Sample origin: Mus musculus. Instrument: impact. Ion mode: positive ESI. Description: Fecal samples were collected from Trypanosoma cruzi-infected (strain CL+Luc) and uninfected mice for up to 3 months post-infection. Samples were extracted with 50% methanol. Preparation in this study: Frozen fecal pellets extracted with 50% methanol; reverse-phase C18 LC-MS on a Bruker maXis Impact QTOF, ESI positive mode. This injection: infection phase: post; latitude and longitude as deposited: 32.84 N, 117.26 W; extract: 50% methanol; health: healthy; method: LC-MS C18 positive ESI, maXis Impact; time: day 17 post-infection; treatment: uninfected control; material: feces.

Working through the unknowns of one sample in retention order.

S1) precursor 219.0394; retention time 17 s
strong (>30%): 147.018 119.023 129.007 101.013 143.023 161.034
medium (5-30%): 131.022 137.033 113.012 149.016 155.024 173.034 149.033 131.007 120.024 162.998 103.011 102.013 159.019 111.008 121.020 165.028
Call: Precursor loses CH2O2 to 173.034, CH2O2 + H2O to 155.024.

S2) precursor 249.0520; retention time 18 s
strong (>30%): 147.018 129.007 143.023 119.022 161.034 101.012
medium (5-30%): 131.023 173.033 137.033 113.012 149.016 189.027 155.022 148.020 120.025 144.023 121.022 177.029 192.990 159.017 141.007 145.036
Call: Reads as calcium adduct ion (CaC11H14N2Cl+).

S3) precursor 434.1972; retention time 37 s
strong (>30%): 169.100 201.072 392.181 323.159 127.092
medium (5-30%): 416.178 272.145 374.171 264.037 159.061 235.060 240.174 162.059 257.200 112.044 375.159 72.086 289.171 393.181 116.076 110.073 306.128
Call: Precursor loses C6H10O5 to 272.145.

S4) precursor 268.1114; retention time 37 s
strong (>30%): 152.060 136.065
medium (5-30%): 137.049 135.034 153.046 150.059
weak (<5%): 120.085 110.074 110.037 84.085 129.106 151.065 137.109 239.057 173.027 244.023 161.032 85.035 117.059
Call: Ranked ion formulas (unconfirmed): C15H14N3O2+ 0.08.

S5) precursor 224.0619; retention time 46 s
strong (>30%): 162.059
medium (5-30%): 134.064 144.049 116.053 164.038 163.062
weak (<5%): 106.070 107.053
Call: Ranked ion formulas (unconfirmed): C7H14NO5S+ 0.21.

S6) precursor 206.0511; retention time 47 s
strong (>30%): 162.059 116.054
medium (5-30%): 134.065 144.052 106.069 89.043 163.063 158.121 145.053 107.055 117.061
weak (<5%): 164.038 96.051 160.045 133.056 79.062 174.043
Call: Ranked ion formulas (unconfirmed): C7H12NO4S+ 0.36.

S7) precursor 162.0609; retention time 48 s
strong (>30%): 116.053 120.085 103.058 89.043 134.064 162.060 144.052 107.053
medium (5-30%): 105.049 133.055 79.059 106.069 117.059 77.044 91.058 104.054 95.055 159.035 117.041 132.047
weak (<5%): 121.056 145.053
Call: Likely formula C6H11NO2S ([M+H]+, ion C6H12NO2S+).
Annotated peaks: 89.043 = C4H9S+ (C2H3NO2 lost); 91.058 = C4H11S+ (C2HNO2 lost); 103.058 = C5H11S+ (CHNO2 lost); 104.054 = C4H10NS+ (C2H2O2 lost); 106.069 = C4H12NS+ (C2O2 lost); 107.053 = C4H11OS+ (C2HNO lost); 116.053 = C5H10NS+ (CH2O2 lost); 132.047 = C5H10NOS+ (CH2O lost); 134.064 = C5H12NOS+ (CO lost); 162.060 = C6H12NO2S+ precursor

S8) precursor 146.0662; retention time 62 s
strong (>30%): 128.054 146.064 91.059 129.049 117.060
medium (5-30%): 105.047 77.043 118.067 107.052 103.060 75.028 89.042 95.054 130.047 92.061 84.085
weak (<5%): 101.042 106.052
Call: Likely formula C6H11NOS ([M+H]+, ion C6H12NOS+).
Annotated peaks: 75.028 = C3H7S+ (C3H5NO lost); 77.043 = C3H9S+ (C3H3NO lost); 89.042 = C4H9S+ (C2H3NO lost); 91.059 = C4H11S+ (C2HNO lost); 101.042 = C5H9S+ (CH3NO lost); 103.060 = C5H11S+ (HNCO lost); 107.052 = C4H11OS+ (C2HN lost); 128.054 = C6H10NS+ (H2O lost); 146.064 = C6H12NOS+ precursor
